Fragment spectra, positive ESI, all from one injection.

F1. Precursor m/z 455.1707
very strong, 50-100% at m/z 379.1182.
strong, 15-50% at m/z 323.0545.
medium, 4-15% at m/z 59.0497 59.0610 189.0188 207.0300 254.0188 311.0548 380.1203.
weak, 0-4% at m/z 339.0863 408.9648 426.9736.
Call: Fragment formulas: 379.1182 C22H19O6+, 323.0545 C18H11O6+, 311.0548 C17H11O6+, 59.0497 C3H7O+. C25H27O8+; most likely C25H26O8 as [M+H]+. No structure assigned. Observed at 7.7 min.

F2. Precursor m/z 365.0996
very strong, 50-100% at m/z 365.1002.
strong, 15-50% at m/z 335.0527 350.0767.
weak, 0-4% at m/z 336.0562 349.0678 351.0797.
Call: Tentatively 6-Demethoxytangeretin, COc1ccc(-c2cc(=O)c3c(OC)cc(OC)c(OC)c3o2)cc1 or a related isomer (C19H18O6, [M+Na]+). Likely class: Flavonoids. Observed at 7.8 min.
Ranked candidates for C19H18O6 [M+Na]+: Scutellarein tetramethyl ether, COc1ccc(-c2cc(=O)c3c(OC)c(OC)c(OC)cc3o2)cc1 30%; 6-Demethoxytangeretin, COc1ccc(-c2cc(=O)c3c(OC)cc(OC)c(OC)c3o2)cc1 7%; not listed 63%

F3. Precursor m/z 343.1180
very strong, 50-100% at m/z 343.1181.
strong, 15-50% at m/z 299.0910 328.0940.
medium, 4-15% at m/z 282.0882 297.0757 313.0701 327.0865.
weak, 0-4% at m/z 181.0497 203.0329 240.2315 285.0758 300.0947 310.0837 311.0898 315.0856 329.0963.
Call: Neutral losses: C2H6O to 297.0757. Peaks explained: 327.0865 C18H15O6+, 315.0856 C17H15O6+, 313.0701 C17H13O6+, 299.0910 C17H15O5+, 297.0757 C17H13O5+, 285.0758 C16H13O5+. C19H19O6+; most likely C19H18O6 as [M+H]+. No structure assigned. Likely class: Flavonoids. Observed at 7.7 min.
Ranked candidates for C19H18O6 [M+H]+: zapotin, COc1cccc(OC)c1-c1cc(=O)c2c(OC)c(OC)ccc2o1 11%; not listed 89%

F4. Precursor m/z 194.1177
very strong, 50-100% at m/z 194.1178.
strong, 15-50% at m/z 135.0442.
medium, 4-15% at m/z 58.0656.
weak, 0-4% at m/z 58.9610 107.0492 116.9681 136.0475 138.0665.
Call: Neutral losses: C3H9N to 135.0442. Main product ions: 135.0442 C8H7O2+, 58.0656 C3H8N+. Tentatively (4-carboxyphenyl)methyl-trimethylazanium, C[N+](C)(C)Cc1ccc(C(=O)O)cc1 (C11H16NO2, [M]+). Observed at 7.7 min.
Ranked candidates for C11H16NO2 [M]+: (4-carboxyphenyl)methyl-trimethylazanium, C[N+](C)(C)Cc1ccc(C(=O)O)cc1 56%; (3-carboxyphenyl)methyl-trimethylazanium, C[N+](C)(C)Cc1cccc(C(=O)O)c1 6%; not listed 38%

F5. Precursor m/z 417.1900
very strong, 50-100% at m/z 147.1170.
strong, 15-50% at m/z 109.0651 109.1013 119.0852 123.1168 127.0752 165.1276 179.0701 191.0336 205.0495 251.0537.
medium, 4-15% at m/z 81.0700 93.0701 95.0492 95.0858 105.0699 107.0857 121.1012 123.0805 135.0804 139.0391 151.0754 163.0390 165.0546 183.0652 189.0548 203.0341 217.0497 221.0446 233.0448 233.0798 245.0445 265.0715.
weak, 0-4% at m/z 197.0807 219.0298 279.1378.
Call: Fragments with one fitting formula: 165.1276 C11H17O+, 147.1170 C11H15+, 123.1168 C9H15+, 119.0852 C9H11+, 109.0651 C7H9O+. Formula candidates: C23H29O7+, score 0.25. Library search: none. Observed at 7.8 min.

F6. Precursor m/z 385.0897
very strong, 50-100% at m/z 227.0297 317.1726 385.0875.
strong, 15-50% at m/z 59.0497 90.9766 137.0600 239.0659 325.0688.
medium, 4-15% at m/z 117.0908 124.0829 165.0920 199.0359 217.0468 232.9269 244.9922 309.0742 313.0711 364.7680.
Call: Neutral losses: C2H4O2 to 325.0688. Fragments with one fitting formula: 137.0600 C8H9O2+, 117.0908 C6H13O2+, 59.0497 C3H7O+. Formula: undetermined. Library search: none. Observed at 7.7 min.

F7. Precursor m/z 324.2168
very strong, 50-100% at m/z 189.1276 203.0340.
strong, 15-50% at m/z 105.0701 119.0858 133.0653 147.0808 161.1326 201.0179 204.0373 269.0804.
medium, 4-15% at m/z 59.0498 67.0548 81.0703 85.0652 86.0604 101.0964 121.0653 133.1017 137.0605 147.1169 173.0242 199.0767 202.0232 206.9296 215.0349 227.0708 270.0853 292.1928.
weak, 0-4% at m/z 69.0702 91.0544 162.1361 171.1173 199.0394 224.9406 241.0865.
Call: Assigned ions: 189.1276 C13H17O+, 161.1326 C12H17+, 147.0808 C10H11O+, 133.0653 C9H9O+. Ion formula probably C18H30NO4+. Observed at 7.7 min.

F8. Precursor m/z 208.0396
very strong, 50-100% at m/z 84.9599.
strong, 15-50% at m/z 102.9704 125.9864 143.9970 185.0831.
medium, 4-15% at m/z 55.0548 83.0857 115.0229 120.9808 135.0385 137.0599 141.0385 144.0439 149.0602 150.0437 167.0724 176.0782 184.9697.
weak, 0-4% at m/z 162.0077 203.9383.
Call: Likely inorganic or metal-containing ion. Observed at 7.7 min.

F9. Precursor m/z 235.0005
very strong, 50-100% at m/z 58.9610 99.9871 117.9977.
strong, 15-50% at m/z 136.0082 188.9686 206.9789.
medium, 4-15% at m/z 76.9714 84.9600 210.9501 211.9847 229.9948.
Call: Likely inorganic or metal-containing ion. Observed at 7.7 min.

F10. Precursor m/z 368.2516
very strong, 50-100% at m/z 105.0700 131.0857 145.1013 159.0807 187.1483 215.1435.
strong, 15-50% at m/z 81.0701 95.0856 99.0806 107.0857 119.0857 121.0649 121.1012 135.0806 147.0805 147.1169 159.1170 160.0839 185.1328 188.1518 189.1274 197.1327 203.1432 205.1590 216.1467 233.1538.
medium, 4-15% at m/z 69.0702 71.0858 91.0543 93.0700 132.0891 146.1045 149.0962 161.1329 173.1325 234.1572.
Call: C21H35O5+; most likely C21H34O5 as [M+H]+. No structure assigned. What was isolated is the M+1 isotope of that ion. Observed at 7.8 min.

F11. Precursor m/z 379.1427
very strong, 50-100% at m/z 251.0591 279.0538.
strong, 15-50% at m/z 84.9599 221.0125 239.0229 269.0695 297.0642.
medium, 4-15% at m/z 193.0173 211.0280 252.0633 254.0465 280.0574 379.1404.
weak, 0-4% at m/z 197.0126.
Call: Likely metal adduct ion. Observed at 7.7 min.

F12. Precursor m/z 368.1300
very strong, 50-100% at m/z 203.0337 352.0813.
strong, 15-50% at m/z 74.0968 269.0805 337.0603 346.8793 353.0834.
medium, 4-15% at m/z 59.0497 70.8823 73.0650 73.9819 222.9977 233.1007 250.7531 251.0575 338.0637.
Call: Fragments with one fitting formula: 74.0968 C4H12N+, 73.0650 C4H9O+, 59.0497 C3H7O+. Formula: undetermined. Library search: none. Observed at 7.7 min.

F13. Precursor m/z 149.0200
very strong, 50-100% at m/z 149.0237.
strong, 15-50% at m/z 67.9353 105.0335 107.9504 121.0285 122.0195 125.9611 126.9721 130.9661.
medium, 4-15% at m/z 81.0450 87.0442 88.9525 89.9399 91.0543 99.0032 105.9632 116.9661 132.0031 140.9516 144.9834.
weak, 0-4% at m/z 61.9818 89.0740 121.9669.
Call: Likely inorganic or metal-containing ion. Observed at 7.7 min.

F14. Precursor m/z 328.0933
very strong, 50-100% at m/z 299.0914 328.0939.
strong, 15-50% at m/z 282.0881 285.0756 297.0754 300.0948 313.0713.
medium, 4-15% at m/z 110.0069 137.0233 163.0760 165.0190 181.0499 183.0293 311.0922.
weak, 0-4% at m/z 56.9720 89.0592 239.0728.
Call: Likely metal adduct ion. Observed at 7.8 min.

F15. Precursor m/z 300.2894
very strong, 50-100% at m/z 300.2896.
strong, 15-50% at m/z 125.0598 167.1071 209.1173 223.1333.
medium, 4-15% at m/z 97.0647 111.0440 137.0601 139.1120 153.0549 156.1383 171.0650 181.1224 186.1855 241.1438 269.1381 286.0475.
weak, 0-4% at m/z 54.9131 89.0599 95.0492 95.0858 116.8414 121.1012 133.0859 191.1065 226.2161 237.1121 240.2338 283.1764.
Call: Fragments with one fitting formula: 156.1383 C9H18NO+, 97.0647 C6H9O+, 95.0858 C7H11+, 89.0599 C4H9O2+. Formula: undetermined. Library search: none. Observed at 7.6 min.

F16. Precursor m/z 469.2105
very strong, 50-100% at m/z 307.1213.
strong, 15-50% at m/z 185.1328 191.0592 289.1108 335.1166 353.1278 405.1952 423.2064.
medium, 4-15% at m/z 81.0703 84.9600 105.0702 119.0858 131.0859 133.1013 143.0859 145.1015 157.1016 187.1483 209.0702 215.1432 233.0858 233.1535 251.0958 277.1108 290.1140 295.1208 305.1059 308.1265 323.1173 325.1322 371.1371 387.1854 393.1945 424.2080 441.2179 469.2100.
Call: Neutral losses: CH2O2 to 423.2064, CH2O2 + H2O to 405.1952. Fragments with one fitting formula: 157.1016 C12H13+, 145.1015 C11H13+, 143.0859 C11H11+, 131.0859 C10H11+, 119.0858 C9H11+. Formula: undetermined. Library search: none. Observed at 7.8 min.

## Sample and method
MS platform: Q-Exactive plus
Preparation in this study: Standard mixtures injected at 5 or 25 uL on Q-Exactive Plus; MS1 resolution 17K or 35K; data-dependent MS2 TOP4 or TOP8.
Dose: concentration level 1
Material: NIH standard mixture
Method: MS1 resolution 35K, TOP4
Run type: standard
Dataset: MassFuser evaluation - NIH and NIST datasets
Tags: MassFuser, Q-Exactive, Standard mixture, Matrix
